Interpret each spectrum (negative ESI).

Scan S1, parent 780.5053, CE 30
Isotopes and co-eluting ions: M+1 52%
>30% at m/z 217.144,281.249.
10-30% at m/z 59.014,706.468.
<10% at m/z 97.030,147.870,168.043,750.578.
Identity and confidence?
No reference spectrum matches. No formula scored well. Low-mass fragments fit 97.030 C5H5O2-, 59.014 C2H3O2-. Elutes at 634 s.

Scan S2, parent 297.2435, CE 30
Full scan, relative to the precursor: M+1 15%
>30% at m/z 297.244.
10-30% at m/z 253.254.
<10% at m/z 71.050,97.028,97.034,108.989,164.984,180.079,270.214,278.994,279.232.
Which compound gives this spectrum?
Ion C18H33O3-, likely [M-H]- of C18H34O3; structure open. Elutes at 631 s.
Chance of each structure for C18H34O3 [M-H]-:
  0.16 17-Oxo-octadecanoic acid, CC(=O)CCCCCCCCCCCCCCCC(=O)O
  0.06 12-Oxooctadecanoic acid, CCCCCCC(=O)CCCCCCCCCCC(=O)O
  0.04 4-Oxooctadecanoic acid, CCCCCCCCCCCCCCC(=O)CCC(=O)O
  0.74 not listed
Peak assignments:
  m/z 71.050 C4H7O-
  m/z 253.254 C17H33O- (loss of CO2)
  m/z 279.232 C18H31O2- (loss of H2O)
  m/z 297.244 C18H33O3- precursor

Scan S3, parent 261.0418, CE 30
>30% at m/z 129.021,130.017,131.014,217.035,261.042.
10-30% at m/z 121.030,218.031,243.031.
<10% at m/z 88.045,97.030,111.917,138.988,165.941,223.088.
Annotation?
The ion at 130.017 would be the monomer if this is a proton-bound dimer. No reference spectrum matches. No formula scored well. Neutral losses: H2O to 243.031. Low-mass fragments fit 97.030 C5H5O2-. Elutes at 633 s.

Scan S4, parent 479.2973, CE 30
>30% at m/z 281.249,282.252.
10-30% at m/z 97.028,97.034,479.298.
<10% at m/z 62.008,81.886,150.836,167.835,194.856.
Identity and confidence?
The ion is C23H45NO7P-. The selected precursor is its M+1 isotope peak. Elutes at 631 s.

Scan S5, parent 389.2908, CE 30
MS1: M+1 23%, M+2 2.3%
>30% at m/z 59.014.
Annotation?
Best ion formula, uncertain: C21H41O6-. Elutes at 635 s.
Peak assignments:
  m/z 59.014 C2H3O2-

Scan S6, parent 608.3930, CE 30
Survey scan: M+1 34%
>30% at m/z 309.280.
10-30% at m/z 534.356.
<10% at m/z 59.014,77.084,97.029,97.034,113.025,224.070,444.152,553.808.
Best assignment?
Tentatively the lipid LPC 20:1 or its isomer PC O-20:1 (C28H56NO7P, [M+CH3COO]-). Elutes at 635 s.
Peak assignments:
  m/z 59.014 C2H3O2-
  m/z 97.029 C5H5O2-
  m/z 224.070 C7H15NO5P-
  m/z 309.280 C20H37O2-
  m/z 534.356 C27H53NO7P- (loss of C3H6O2)

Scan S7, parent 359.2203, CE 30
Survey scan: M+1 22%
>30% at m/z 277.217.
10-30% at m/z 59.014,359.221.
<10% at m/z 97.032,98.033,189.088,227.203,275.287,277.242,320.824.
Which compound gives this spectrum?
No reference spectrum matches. No formula scored well. Low-mass fragments fit 59.014 C2H3O2-. Elutes at 632 s.

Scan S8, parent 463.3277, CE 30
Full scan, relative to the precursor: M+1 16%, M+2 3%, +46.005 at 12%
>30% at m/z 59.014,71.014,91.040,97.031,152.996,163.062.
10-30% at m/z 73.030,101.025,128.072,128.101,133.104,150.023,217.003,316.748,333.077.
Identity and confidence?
Best ion formula, uncertain: C24H47O8-. Elutes at 630 s.
Peak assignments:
  m/z 59.014 C2H3O2-
  m/z 71.014 C3H3O2-
  m/z 73.030 C3H5O2-
  m/z 91.040 C3H7O3-
  m/z 97.031 C5H5O2-
  m/z 101.025 C4H5O3-
  m/z 163.062 C6H11O5-

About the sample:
Source: Mus musculus
Acquired on: Thermo Q Exactive Plus Orbitrap
Study design: Mouse N2A cells lacking Piezo1 were transfected with an empty tdTomato vector (mock), TMEM120A or TMEM120B. Lipid profiles were compared to test whether TMEM120A changes cellular lipid content, which could explain its inhibition of PIEZO2 channels.
Sample: material: Neuro2A cells; method: negative ionization, reversed phase lipidomics; time: 48 hours after transfection; strain: N2A Piezo1 knockout cell line; chromatography: Reversed phase; Agilent InfinityLab Poroshell 120 EC-C18 (100 x 3mm,2.7um)
Data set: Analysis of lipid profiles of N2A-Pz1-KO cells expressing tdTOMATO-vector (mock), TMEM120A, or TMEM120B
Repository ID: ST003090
